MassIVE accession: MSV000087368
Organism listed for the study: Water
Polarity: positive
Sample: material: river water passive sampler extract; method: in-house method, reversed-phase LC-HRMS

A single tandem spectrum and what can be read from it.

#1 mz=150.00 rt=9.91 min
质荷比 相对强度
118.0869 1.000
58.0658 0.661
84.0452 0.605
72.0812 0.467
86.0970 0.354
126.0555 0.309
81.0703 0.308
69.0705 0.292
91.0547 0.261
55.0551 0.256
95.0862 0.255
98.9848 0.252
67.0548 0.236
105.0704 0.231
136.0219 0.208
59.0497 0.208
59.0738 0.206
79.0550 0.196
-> No annotation.
